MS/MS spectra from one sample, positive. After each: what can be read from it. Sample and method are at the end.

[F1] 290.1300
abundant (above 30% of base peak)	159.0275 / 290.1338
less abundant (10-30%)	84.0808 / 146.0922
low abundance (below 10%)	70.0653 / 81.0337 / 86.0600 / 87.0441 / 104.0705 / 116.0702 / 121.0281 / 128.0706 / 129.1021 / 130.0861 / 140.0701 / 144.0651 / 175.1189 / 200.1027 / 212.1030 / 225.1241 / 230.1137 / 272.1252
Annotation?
Small ions: 87.0441 C4H7O2+, 86.0600 C4H8NO+, 84.0808 C5H10N+, 70.0653 C4H8N+. Eluted at 0.3 min.

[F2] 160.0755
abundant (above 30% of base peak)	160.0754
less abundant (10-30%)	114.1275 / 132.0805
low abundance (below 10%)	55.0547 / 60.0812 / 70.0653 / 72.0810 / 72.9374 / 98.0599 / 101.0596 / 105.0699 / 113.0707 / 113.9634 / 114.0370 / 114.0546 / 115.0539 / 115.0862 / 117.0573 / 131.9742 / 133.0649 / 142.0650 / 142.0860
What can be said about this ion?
Likely formula C10H9NO ([M+H]+, ion C10H10NO+). Eluted at 0.4 min.

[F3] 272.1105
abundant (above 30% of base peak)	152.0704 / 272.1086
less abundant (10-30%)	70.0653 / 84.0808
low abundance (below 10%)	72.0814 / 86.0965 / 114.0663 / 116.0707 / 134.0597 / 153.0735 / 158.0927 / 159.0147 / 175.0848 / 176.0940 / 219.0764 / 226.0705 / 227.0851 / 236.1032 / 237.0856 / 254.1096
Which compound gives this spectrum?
Tentative composition C10H19NNaO6+. This ion alone may not settle the call. Confidence 0.70. Eluted at 0.4 min.
Peak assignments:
  70.0653 C4H8N+
  72.0814 C4H10N+
  84.0808 C5H10N+ (C5H9NaO6 lost)
  86.0965 C5H12N+ (C5H7NaO6 lost)
  116.0707 C5H10NO2+ (C5H9NaO4 lost)
  134.0597 C8H8NO+ (C2H11NaO5 lost)
  152.0704 C8H10NO2+ (C2H9NaO4 lost)
  272.1086 precursor

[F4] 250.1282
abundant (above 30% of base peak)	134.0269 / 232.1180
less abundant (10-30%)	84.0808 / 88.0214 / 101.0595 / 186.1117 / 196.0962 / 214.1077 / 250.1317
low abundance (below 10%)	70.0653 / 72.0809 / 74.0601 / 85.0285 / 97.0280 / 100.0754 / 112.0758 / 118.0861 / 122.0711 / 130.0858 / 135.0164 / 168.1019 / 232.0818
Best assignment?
Likely formula C10H19NO6 ([M+H]+, ion C10H20NO6+). Confidence 0.90. Eluted at 0.4 min.
Peak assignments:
  70.0653 C4H8N+ (C6H12O6 lost)
  72.0809 C4H10N+ (C6H10O6 lost)
  74.0601 C3H8NO+ (C7H12O5 lost)
  84.0808 C5H10N+ (C5H10O6 lost)
  85.0285 C4H5O2+ (C6H15NO4 lost)
  97.0280 C5H5O2+ (C5H15NO4 lost)
  100.0754 C5H10NO+ (C5H10O5 lost)
  101.0595 C5H9O2+ (C5H11NO4 lost)
  112.0758 C6H10NO+ (C4H10O5 lost)
  118.0861 C5H12NO2+ (C5H8O4 lost)
  130.0858 C6H12NO2+ (C4H8O4 lost)
  168.1019 C9H14NO2+ (CH6O4 lost)
  186.1117 C9H16NO3+ (CH2O2 + H2O lost)
  196.0962 C10H14NO3+ (3 H2O lost)
  214.1077 C10H16NO4+ (2 H2O lost)
  232.1180 C10H18NO5+ (H2O lost)
Possible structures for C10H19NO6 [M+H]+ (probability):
  CC(C)C(NCC(=O)C(O)C(O)CO)C(=O)O 0.07
  CC(C)C(NCC1(O)OCC(O)C1O)C(=O)O (in silico) 0.07
  other 0.86

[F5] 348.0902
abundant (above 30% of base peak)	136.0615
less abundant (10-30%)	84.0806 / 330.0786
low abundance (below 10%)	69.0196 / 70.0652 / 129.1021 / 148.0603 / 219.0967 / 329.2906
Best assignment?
Formula candidates: C12H15N5NaO6+ (81% of fragment height). Mass differences fit H2O to 330.0786. Small ions: 136.0615 C5H6N5+, 129.1021 C6H13N2O+, 84.0806 C5H10N+. Eluted at 0.3 min.

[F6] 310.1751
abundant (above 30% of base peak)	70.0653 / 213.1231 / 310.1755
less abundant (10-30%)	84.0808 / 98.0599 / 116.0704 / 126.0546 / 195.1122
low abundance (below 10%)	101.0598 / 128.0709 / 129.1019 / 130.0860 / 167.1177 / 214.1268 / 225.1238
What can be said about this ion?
[M+H]+ of C15H23N3O4; probably Pro-Pro-Pro, O=C(O)C1CCCN1C(=O)C1CCCN1C(=O)C1CCCN1 or a near isomer. Confidence 0.78. Eluted at 0.4 min.
Peak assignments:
  70.0653 C4H8N+
  84.0808 C5H10N+
  98.0599 C5H8NO+
  116.0704 C5H10NO2+ (C10H14N2O2 lost)
  126.0546 C6H8NO2+ (C9H16N2O2 lost)
  130.0860 C6H12NO2+ (C9H12N2O2 lost)
  167.1177 C9H15N2O+ (C6H9NO3 lost)
  195.1122 C10H15N2O2+ (C5H9NO2 lost)
  213.1231 C10H17N2O3+ (C5H7NO lost)
  310.1755 precursor
Possible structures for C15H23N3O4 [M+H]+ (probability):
  Pro-Pro-Pro, O=C(O)C1CCCN1C(=O)C1CCCN1C(=O)C1CCCN1 0.78
  other 0.22

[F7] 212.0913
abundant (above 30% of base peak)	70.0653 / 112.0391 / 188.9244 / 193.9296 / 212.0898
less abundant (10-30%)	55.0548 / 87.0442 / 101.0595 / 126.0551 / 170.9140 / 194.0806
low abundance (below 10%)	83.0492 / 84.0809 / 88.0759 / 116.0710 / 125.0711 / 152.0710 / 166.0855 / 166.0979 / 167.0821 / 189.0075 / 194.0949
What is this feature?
Mass differences fit H2O to 194.0806, CH2O2 to 166.0855, C2H4O2 to 152.0710, C5H7NO3 to 83.0492. Small ions: 152.0710 C8H10NO2+, 126.0551 C6H8NO2+, 112.0391 C5H6NO2+, 101.0595 C5H9O2+, 88.0759 C4H10NO+, 87.0442 C4H7O2+, 84.0809 C5H10N+, 83.0492 C5H7O+, 70.0653 C4H8N+. Eluted at 0.4 min.

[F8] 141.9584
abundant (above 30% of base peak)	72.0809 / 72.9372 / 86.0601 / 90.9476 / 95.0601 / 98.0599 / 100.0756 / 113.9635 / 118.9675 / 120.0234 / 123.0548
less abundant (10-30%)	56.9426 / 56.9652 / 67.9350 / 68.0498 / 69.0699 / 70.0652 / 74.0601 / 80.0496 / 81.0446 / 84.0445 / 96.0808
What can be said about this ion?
Likely iron adduct ion: FeC3H4NO2+. This scan alone may not settle the call. Confidence 0.94. Eluted at 0.4 min.

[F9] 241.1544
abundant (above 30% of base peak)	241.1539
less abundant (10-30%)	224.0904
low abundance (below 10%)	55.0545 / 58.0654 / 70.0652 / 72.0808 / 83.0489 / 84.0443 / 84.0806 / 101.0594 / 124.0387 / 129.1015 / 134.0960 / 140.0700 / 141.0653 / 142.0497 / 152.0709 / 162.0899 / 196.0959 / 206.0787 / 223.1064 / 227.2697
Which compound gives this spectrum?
Tentative composition C12H21N2O3+. This scan alone may not settle the call. Confidence 0.73. Eluted at 0.4 min.
Peak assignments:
  55.0545 C4H7+ (C8H14N2O3 lost)
  58.0654 C3H8N+ (C9H13NO3 lost)
  70.0652 C4H8N+ (C8H13NO3 lost)
  72.0808 C4H10N+ (C8H11NO3 lost)
  83.0489 C5H7O+ (C7H14N2O2 lost)
  84.0443 C4H6NO+ (C8H15NO2 lost)
  84.0806 C5H10N+ (C7H11NO3 lost)
  101.0594 C5H9O2+ (C7H12N2O lost)
  124.0387 C6H6NO2+ (C6H15NO lost)
  129.1015 C6H13N2O+ (C6H8O2 lost)
  134.0960 C9H12N+ (C3H9NO3 lost)
  140.0700 C7H10NO2+ (C5H11NO lost)
  141.0653 C6H9N2O2+ (C6H12O lost)
  142.0497 C6H8NO3+ (C6H13N lost)
  152.0709 C8H10NO2+ (C4H11NO lost)
  196.0959 C10H14NO3+ (C2H7N lost)
  241.1539 precursor

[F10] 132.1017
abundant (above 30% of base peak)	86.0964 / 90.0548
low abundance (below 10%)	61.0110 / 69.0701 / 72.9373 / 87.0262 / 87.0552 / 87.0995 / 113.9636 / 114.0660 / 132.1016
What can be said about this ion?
[M+H]+ of C6H13NO2; a weak lead is Leucine, CC(C)CC(N)C(=O)O or something close to it. Confidence 0.54. Eluted at 0.4 min.
Peak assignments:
  86.0964 C5H12N+ (CH2O2 lost)
  90.0548 C3H8NO2+ (C3H6 lost)
  132.1016 precursor
Possible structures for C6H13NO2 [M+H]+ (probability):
  Leucine, CC(C)CC(N)C(=O)O 0.54
  Isoleucine, CCC(C)C(N)C(=O)O 0.06
  other 0.40

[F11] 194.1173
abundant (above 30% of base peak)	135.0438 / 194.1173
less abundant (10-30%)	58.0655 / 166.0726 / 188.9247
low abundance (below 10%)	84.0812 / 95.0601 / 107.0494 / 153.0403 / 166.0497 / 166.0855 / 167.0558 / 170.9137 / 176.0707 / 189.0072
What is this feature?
Likely formula C11H16NO2 ([M]+, ion C11H16NO2+). Confidence 0.82. Eluted at 0.4 min.
Peak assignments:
  58.0655 C3H8N+ (C8H8O2 lost)
  135.0438 C8H7O2+ (C3H9N lost)
  194.1173 precursor
Possible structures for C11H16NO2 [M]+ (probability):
  (4-carboxyphenyl)methyl-trimethylazanium, C[N+](C)(C)Cc1ccc(C(=O)O)cc1 0.62
  (3-carboxyphenyl)methyl-trimethylazanium, C[N+](C)(C)Cc1cccc(C(=O)O)c1 0.03
  other 0.35

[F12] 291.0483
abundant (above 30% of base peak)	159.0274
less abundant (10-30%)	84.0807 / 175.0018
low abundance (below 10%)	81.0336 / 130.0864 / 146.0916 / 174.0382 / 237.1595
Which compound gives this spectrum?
[M+K]+ of C10H12N4O4; best candidate, uncertain: Deoxyinosine, O=c1[nH]cnc2c1ncn2C1CC(O)C(CO)O1. Confidence 0.60. Eluted at 0.4 min.
Peak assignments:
  84.0807 C5H10N+
Possible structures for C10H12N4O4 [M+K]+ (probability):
  Deoxyinosine, O=c1[nH]cnc2c1ncn2C1CC(O)C(CO)O1 0.60
  other 0.40

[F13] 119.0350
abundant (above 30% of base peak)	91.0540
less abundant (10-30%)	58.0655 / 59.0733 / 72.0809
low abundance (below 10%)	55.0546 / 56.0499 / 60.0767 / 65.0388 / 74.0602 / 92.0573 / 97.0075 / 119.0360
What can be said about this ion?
Ion formula C5H3N4+; adduct and structure open. This ion alone may not settle the call. Eluted at 0.4 min.

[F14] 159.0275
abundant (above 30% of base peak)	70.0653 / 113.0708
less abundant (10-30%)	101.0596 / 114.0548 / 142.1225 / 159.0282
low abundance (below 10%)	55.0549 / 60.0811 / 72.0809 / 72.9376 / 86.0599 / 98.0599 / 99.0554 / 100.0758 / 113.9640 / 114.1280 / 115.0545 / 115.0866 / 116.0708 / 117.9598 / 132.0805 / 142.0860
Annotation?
Ion formula C5H4N4NaO+; adduct and structure open. May be an in-source fragment. Much of the strong signal is not assigned to this ion. Eluted at 0.4 min.

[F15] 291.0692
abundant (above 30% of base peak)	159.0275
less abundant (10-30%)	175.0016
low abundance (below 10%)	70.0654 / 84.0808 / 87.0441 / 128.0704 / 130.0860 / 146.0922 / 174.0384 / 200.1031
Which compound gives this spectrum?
Likely Inosine, O=c1nc[nH]c2c1ncn2C1OC(CO)C(O)C1O (C10H12N4O5, [M+Na]+). Confidence 0.80. Eluted at 0.4 min.
Peak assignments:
  70.0654 C4H8N+
  84.0808 C5H10N+
  159.0275 C5H4N4NaO+ (C5H8O4 lost)
Possible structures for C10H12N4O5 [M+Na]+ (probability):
  Inosine, O=c1nc[nH]c2c1ncn2C1OC(CO)C(O)C1O 0.80
  other 0.20

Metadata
Sample origin: Rattus norvegicus
Instrument: Q Exactive
Setting: site MI
Material: cecum
Extract: 50% MeOH
Method: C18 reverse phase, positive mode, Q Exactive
Study: CMI - SEED - Cecum Metabolomics
Repository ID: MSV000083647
